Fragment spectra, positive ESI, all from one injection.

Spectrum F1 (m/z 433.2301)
(86.0932, 439) (110.0686, 450) (136.0747, 999)[C8H10NO+] (141.0661, 221)[C6H9N2O2+] (143.1177, 284)[C7H15N2O+] (159.0732, 205) (185.0914, 391)[C8H13N2O3+] (187.0703, 196)[C7H11N2O4+] (189.0840, 310) (201.1200, 294) (203.1044, 385)[C13H15O2+] (205.1172, 844)[C8H17N2O4+] (215.1411, 207)[C15H19O+] (219.1354, 298) (229.1180, 940)[C10H17N2O4+] (239.0994, 234)[C11H15N2O4+] (244.1647, 428)[C11H22N3O3+] (334.1641, 187) (379.1891, 205) (379.6911, 212) (413.2206, 187) (415.2124, 282) (416.2241, 230)[C18H32N4O7+•] (430.6979, 810) (431.2000, 940) (431.2571, 214) (431.7209, 209) (433.2297, 894)[precursor]
Annotation?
Tentative composition C18H33N4O8+. This scan alone may not settle the call. Observed at 1.9 min.

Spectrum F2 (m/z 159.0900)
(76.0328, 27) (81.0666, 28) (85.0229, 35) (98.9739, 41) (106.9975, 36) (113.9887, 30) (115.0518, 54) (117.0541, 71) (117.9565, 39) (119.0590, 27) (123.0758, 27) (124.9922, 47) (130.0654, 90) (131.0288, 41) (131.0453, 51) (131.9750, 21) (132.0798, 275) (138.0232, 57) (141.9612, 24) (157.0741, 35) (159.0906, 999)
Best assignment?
Low-mass fragments fit 132.0798 C9H10N+, 130.0654 C9H8N+, 117.0541 C5H9O3+. Possible markers: 130.0654 (indole methylene). Observed at 1.9 min.

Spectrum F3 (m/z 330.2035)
(84.0426, 95)[C4H6NO+] (86.0932, 468) (102.0532, 74)[C4H8NO2+] (110.0680, 63) (116.0669, 288) (129.1014, 87)[C6H13N2O+] (130.0641, 75)[C9H8N+] (136.0743, 264)[C8H10NO+] (147.1154, 77)[C11H15+] (155.0808, 72)[C7H11N2O2+] (156.0709, 68) (173.0899, 135)[C7H13N2O3+] (183.1521, 74) (185.1638, 69)[C10H21N2O+] (187.1082, 109) (199.1059, 156)[C9H15N2O3+] (201.0892, 195)[C13H13O2+] (211.1432, 83)[C11H19N2O2+] (213.1620, 90) (214.1170, 180)[C9H16N3O3+] (215.1024, 92)[C9H15N2O4+] (217.1163, 672)[C9H17N2O4+] (218.1239, 126) (229.1546, 79)[C11H21N2O3+] (265.2556, 64) (312.1942, 106) (328.1687, 85) (330.2016, 999)[precursor]
What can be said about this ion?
Ion C15H28N3O5+, likely [M+H]+ of C15H27N3O5; structure open. This scan alone may not settle the call. Observed at 2.0 min.
Possible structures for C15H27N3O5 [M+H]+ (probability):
- 0.06 Thr-Ile-Pro, CCC(C)C(NC(=O)C(N)C(C)O)C(=O)N1CCCC1C(=O)O
- 0.04 Thr-Leu-Pro, CC(C)CC(NC(=O)C(N)C(C)O)C(=O)N1CCCC1C(=O)O
- 0.04 Ile-Thr-Pro, CCC(C)C(N)C(=O)NC(C(=O)N1CCCC1C(=O)O)C(C)O
- 0.03 Leu-Thr-Pro, CC(C)CC(N)C(=O)NC(C(=O)N1CCCC1C(=O)O)C(C)O
- 0.83 none of these

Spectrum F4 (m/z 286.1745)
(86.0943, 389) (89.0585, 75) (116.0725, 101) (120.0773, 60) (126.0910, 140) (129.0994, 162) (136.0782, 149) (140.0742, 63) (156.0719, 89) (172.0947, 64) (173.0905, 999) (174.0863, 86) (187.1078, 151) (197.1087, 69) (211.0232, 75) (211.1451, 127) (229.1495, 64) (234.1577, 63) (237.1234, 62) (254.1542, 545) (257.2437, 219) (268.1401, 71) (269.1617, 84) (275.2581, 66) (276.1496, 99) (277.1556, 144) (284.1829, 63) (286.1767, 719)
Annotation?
Tentative composition C13H24N3O4+. Observed at 1.9 min.

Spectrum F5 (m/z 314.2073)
(84.0765, 50) (86.0938, 112) (87.0947, 40) (88.0338, 40) (104.0494, 36) (116.0698, 40) (117.0688, 47)[C9H9+] (129.0992, 33) (130.0833, 79) (143.1171, 39) (147.1070, 42) (168.0811, 37) (169.1331, 72)[C9H17N2O+] (173.1340, 44) (177.0438, 47) (197.1289, 77) (198.1315, 50) (199.1086, 32) (203.0997, 32) (213.1246, 38) (215.1392, 999)[C10H19N2O3+] (216.1434, 169) (226.1267, 46) (227.1078, 38) (289.1621, 37) (312.1920, 69) (312.6935, 40) (314.2082, 723)[precursor]
What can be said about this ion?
Tentative composition C15H28N3O4+. Observed at 2.0 min.
Possible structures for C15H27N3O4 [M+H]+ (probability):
- 0.21 Val-Pro-Val, CC(C)C(N)C(=O)N1CCCC1C(=O)NC(C(=O)O)C(C)C
- 0.79 none of these

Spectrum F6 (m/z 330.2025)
(86.0930, 193) (116.0685, 130) (129.0997, 85) (136.0757, 68)[C8H10NO+] (147.1124, 65)[C6H15N2O2+] (157.1049, 62) (169.1016, 115) (170.0329, 57) (171.1098, 64) (173.0905, 93)[C7H13N2O3+] (186.1226, 93)[C8H16N3O2+] (187.1068, 135)[C8H15N2O3+] (188.0661, 56)[C6H10N3O4+] (196.0575, 67) (199.1042, 120) (211.1374, 69) (213.1597, 57)[C11H21N2O2+] (215.0984, 84) (215.1423, 127) (217.1180, 604)[C9H17N2O4+] (229.1535, 629)[C11H21N2O3+] (230.1552, 75) (233.1077, 124) (260.1604, 61) (311.2966, 57) (321.6738, 76) (328.1872, 81) (330.1999, 999)[precursor]
What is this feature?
[M+H]+ of C15H27N3O5; a weak lead is Ile-Thr-Pro, CCC(C)C(N)C(=O)NC(C(=O)N1CCCC1C(=O)O)C(C)O or something close to it. This scan alone may not settle the call. Observed at 2.0 min.
Possible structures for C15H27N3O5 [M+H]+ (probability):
- 0.07 Thr-Ile-Pro, CCC(C)C(NC(=O)C(N)C(C)O)C(=O)N1CCCC1C(=O)O
- 0.05 Thr-Leu-Pro, CC(C)CC(NC(=O)C(N)C(C)O)C(=O)N1CCCC1C(=O)O
- 0.04 Ile-Thr-Pro, CCC(C)C(N)C(=O)NC(C(=O)N1CCCC1C(=O)O)C(C)O
- 0.03 Leu-Thr-Pro, CC(C)CC(N)C(=O)NC(C(=O)N1CCCC1C(=O)O)C(C)O
- 0.81 none of these

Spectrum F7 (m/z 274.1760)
(84.0768, 89) (86.0940, 172) (104.0510, 54) (116.0692, 89)[C5H10NO2+] (118.0854, 293)[C5H12NO2+] (119.0473, 51) (120.0781, 51) (129.1002, 999)[C6H13N2O+] (130.0995, 76) (131.0788, 73) (133.0304, 220) (133.0571, 59) (134.0362, 69) (136.0735, 132) (143.0788, 211) (156.0487, 53) (157.0951, 653)[C7H13N2O2+] (157.1266, 70) (159.0917, 104)[C10H11N2+] (203.1359, 135) (211.1433, 53)[C11H19N2O2+] (225.0570, 55) (233.0555, 88) (264.1349, 88) (265.1204, 54) (266.1379, 57) (272.2154, 85) (274.1766, 383)[precursor]
Annotation?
Ion C12H24N3O4+, likely [M+H]+ of C12H23N3O4; structure open. This scan alone may not settle the call. Observed at 1.9 min.
Possible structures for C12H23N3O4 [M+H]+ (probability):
- 0.31 Ala-Ala-Leu, CC(C)CC(NC(=O)C(C)NC(=O)C(C)N)C(=O)O
- 0.06 Ala-Ala-Ile, CCC(C)C(NC(=O)C(C)NC(=O)C(C)N)C(=O)O
- 0.63 none of these

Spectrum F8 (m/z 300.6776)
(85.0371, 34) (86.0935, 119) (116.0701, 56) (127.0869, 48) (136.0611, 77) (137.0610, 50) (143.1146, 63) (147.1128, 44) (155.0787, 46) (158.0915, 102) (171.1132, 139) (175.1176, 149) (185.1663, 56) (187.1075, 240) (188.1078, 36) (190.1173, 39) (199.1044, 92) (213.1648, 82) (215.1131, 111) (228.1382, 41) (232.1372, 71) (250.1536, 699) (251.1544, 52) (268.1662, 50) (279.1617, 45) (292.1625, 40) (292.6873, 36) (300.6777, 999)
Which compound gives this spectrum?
No annotation. Observed at 2.0 min.

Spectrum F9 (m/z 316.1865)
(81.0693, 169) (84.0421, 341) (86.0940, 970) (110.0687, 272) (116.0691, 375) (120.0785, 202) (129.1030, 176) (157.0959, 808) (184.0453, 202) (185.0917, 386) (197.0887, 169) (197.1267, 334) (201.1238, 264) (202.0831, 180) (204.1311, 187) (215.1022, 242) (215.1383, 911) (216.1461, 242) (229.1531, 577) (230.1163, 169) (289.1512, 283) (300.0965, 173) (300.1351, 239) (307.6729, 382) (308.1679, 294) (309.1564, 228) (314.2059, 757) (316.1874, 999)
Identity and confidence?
The ion is C14H26N3O5+. This scan alone may not settle the call. Observed at 2.0 min.

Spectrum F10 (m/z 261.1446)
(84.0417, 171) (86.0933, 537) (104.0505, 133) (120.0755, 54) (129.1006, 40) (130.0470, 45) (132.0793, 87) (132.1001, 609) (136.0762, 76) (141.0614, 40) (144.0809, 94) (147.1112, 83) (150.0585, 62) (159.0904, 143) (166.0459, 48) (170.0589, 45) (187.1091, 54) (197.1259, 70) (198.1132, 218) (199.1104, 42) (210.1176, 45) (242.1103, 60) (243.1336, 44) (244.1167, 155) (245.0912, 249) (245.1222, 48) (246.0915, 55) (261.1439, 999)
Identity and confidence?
The ion is C11H21N2O5+. This scan alone may not settle the call. Observed at 2.0 min.

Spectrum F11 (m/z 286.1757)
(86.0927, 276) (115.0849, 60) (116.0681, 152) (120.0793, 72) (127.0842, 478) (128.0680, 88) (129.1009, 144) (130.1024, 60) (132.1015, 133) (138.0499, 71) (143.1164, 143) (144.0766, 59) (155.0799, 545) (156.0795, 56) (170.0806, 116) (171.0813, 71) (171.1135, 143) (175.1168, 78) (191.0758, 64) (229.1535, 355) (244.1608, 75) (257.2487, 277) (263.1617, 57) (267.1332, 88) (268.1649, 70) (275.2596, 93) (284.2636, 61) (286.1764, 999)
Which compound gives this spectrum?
Ion C13H24N3O4+, likely [M+H]+ of C13H23N3O4; structure open. Observed at 2.0 min.

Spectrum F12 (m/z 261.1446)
(84.0420, 60) (86.0943, 430) (101.0682, 50) (102.0519, 40) (116.0696, 65)[C5H10NO2+] (120.0780, 77) (129.0612, 32) (129.1016, 34)[C6H13N2O+] (130.0495, 78)[C5H8NO3+] (130.0859, 80)[C6H12NO2+] (132.1015, 449)[C6H14NO2+] (133.1033, 59) (136.0752, 52)[C8H10NO+] (143.1154, 48) (147.1120, 56)[C6H15N2O2+] (151.1231, 28)[C9H15N2+] (186.0737, 35)[C8H12NO4+] (188.0694, 32) (189.1240, 81) (197.1283, 96)[C10H17N2O2+] (198.1110, 217)[C10H16NO3+] (201.1232, 46)[C9H17N2O3+] (201.9662, 28) (227.1413, 32) (242.1490, 31) (243.1299, 71) (244.1176, 240)[C11H18NO5+] (261.1449, 999)[precursor]
What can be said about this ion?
[M+H]+ of C11H20N2O5; a weak lead is gamma-Glutamylleucine, CC(C)CC(NC(=O)CCC(N)C(=O)O)C(=O)O or something close to it. Observed at 1.9 min.
Possible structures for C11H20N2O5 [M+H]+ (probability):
- 0.51 gamma-Glutamylleucine, CC(C)CC(NC(=O)CCC(N)C(=O)O)C(=O)O
- 0.14 gamma-Glu-Ile, CCC(C)C(NC(=O)CCC(N)C(=O)O)C(=O)O
- 0.35 none of these

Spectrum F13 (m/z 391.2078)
(86.0947, 186)[C5H12N+] (116.0675, 163) (164.1071, 107)[C10H14NO+] (173.0887, 91) (173.1278, 88)[C8H17N2O2+] (175.1160, 91) (201.0849, 88)[C8H13N2O4+] (212.1280, 124)[C11H18NO3+] (229.1542, 162)[C11H21N2O3+] (230.1386, 831)[C11H20NO4+] (231.1386, 77) (307.1622, 182)[C16H23N2O4+] (348.1906, 252) (348.6933, 80) (355.1859, 528)[C17H27N2O6+] (356.1870, 107) (357.2022, 118) (363.6919, 84) (372.2005, 552) (372.7032, 280) (373.1967, 272)[C17H29N2O7+] (375.2133, 80) (381.2077, 364) (381.7073, 101) (389.2030, 142) (389.2398, 84) (389.6955, 77) (391.2056, 999)[precursor]
What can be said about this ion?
Ion C17H31N2O8+, likely [M+H]+ of C17H30N2O8; structure open. Likely class: Carboxylic acids and derivatives. This scan alone may not settle the call. Observed at 2.0 min.
Possible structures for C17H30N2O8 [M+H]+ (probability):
- 0.14 CC(C)CC(NCC(=O)C(O)C(O)C(O)CO)C(=O)N1CCCC1C(=O)O (in silico)
- 0.86 none of these

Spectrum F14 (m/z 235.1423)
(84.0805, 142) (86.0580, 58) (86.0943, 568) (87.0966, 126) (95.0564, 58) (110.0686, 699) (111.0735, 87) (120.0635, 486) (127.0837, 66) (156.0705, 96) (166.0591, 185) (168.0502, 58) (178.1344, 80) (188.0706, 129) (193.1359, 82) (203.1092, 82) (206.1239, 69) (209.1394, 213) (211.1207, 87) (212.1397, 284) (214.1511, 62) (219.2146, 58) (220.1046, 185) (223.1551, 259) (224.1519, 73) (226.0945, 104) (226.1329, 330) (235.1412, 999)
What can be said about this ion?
Low-mass fragments fit 84.0805 C5H10N+. Possible markers: 84.0805 (lysine or pipecolate immonium). Observed at 1.9 min.

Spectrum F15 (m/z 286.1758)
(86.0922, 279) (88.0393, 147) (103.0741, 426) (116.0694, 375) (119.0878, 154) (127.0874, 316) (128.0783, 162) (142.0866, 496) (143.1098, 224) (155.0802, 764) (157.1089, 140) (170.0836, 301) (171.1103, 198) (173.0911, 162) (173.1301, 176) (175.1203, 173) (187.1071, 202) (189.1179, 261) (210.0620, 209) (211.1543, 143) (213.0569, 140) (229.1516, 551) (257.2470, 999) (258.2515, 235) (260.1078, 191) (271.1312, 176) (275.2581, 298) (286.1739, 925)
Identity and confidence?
Tentative composition C13H24N3O4+. This scan alone may not settle the call. Observed at 2.0 min.

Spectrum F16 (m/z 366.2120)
(86.0940, 122) (110.0680, 275) (111.0752, 43) (116.0699, 106)[C5H10NO2+] (120.0785, 118) (132.1008, 95)[C6H14NO2+] (136.0736, 159) (147.1125, 52)[C6H15N2O2+] (188.0928, 74)[C9H10N5+] (203.1343, 106) (217.0836, 52)[C13H13O3+] (217.1416, 87)[C11H21O4+] (223.1050, 63) (229.1542, 578)[C11H21N2O3+] (235.1187, 158) (236.1253, 66) (244.1668, 51) (245.1498, 661)[C11H21N2O4+] (251.1498, 49)[C12H19N4O2+] (266.1147, 71)[C15H14N4O+•] (267.1355, 58) (281.1514, 140) (310.1789, 79) (328.1885, 45) (329.1689, 62) (347.1822, 67) (364.2028, 75) (366.2120, 999)[precursor]
What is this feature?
Tentative composition C17H28N5O4+. This scan alone may not settle the call. Observed at 2.1 min.
Possible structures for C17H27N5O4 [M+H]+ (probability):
- 0.09 CCC(C)C(NC(=O)C1CCCN1C(=O)C(N)Cc1cnc[nH]1)C(=O)O
- 0.06 CC(C)CC(NC(=O)C1CCCN1C(=O)C(N)Cc1cnc[nH]1)C(=O)O
- 0.04 CC(C)CC(NC(=O)C(N)Cc1cnc[nH]1)C(=O)N1CCCC1C(=O)O
- 0.04 CCC(C)C(NC(=O)C(N)Cc1cnc[nH]1)C(=O)N1CCCC1C(=O)O
- 0.77 none of these

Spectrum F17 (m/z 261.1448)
(84.0428, 154)[C4H6NO+] (85.0494, 26) (86.0933, 477) (119.0478, 23) (120.0807, 73)[C8H10N+] (129.0634, 44) (129.0975, 24) (130.0472, 110) (130.0829, 26) (132.0999, 584)[C6H14NO2+] (133.1026, 49) (136.0740, 33)[C8H10NO+] (143.1154, 24) (147.1152, 31) (170.1174, 54)[C9H16NO2+] (175.1149, 22) (189.1230, 93)[C8H17N2O3+] (197.1281, 41)[C10H17N2O2+] (198.1112, 128)[C10H16NO3+] (233.1354, 22) (242.1069, 29) (242.1513, 39) (244.1192, 99) (245.1207, 36) (246.1181, 35) (252.1426, 38) (257.1236, 26) (261.1441, 999)[precursor]
Identity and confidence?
[M+H]+ of C11H20N2O5; a weak lead is gamma-Glutamylleucine, CC(C)CC(NC(=O)CCC(N)C(=O)O)C(=O)O or something close to it. Observed at 1.9 min.
Possible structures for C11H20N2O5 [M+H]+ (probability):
- 0.43 gamma-Glutamylleucine, CC(C)CC(NC(=O)CCC(N)C(=O)O)C(=O)O
- 0.23 gamma-Glu-Ile, CCC(C)C(NC(=O)CCC(N)C(=O)O)C(=O)O
- 0.05 2-[[(4S)-4-amino-4-carboxybutanoyl]amino]hexanoic acid, CCCCC(NC(=O)CCC(N)C(=O)O)C(=O)O
- 0.29 none of these

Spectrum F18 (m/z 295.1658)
(84.0793, 94)[C5H10N+] (86.0936, 999) (87.0965, 103) (119.0843, 75)[C9H11+] (120.0784, 217) (129.0655, 79)[C5H9N2O2+] (129.0990, 173) (136.0743, 217)[C8H10NO+] (143.1165, 160)[C7H15N2O+] (156.0787, 77)[C11H10N+] (165.0727, 61) (166.0864, 104)[C9H12NO2+] (175.1268, 60) (182.0806, 142)[C9H12NO3+] (187.1416, 101)[C9H19N2O2+] (201.1221, 107)[C9H17N2O3+] (208.0590, 784)[C10H10NO4+] (209.0569, 91) (215.1390, 178)[C10H19N2O3+] (237.0791, 62) (238.1355, 69) (240.8131, 82) (257.2505, 62) (272.1708, 98) (278.1602, 66) (280.0772, 73) (280.1220, 83) (295.1662, 492)[precursor]
Which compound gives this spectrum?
Ion C15H23N2O4+, likely [M+H]+ of C15H22N2O4; structure open. Observed at 2.1 min.

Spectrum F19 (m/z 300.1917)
(86.0932, 239) (116.0685, 73) (129.0651, 148)[C5H9N2O2+] (133.0316, 63) (136.0730, 74) (143.1170, 86)[C7H15N2O+] (155.0795, 96)[C7H11N2O2+] (160.1212, 91) (173.1270, 74)[C8H17N2O2+] (175.1172, 138) (185.1632, 82)[C10H21N2O+] (187.1068, 999)[C8H15N2O3+] (187.1446, 90) (188.1119, 106) (199.1068, 71)[C9H15N2O3+] (205.0972, 58)[C11H13N2O2+] (207.1202, 109) (211.1440, 86)[C11H19N2O2+] (213.1578, 213)[C11H21N2O2+] (250.1525, 405)[C13H20N3O2+] (253.1272, 156) (255.1436, 74) (285.1858, 75) (285.2769, 66) (288.1984, 131) (292.1648, 162) (298.1753, 174) (300.1907, 735)[precursor]
Annotation?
Ion C14H26N3O4+, likely [M+H]+ of C14H25N3O4; structure open. Observed at 1.9 min.
Possible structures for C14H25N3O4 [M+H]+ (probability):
- 0.08 Ile-Pro-Ala, CCC(C)C(N)C(=O)N1CCCC1C(=O)NC(C)C(=O)O
- 0.06 Ile-Ala-Pro, CCC(C)C(N)C(=O)NC(C)C(=O)N1CCCC1C(=O)O
- 0.06 Leu-Ala-Pro, CC(C)CC(N)C(=O)NC(C)C(=O)N1CCCC1C(=O)O
- 0.03 Leu-Pro-Ala, CC(C)CC(N)C(=O)N1CCCC1C(=O)NC(C)C(=O)O
- 0.77 none of these

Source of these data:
Sample origin: Mus musculus
Acquired on: maXis
Study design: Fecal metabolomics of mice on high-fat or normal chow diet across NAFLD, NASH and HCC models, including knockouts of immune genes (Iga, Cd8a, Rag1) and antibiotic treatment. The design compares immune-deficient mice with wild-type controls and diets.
Run details: time: 11 months; method: reverse phase C18, ESI positive, maXis Impact HD; extract: ethanol-water (9:1); health: NASH, HCC, no IgA; material: feces; genotype: Iga knockout; strain: C57Bl/6; treatment: high-fat diet; antibiotics: none
Title: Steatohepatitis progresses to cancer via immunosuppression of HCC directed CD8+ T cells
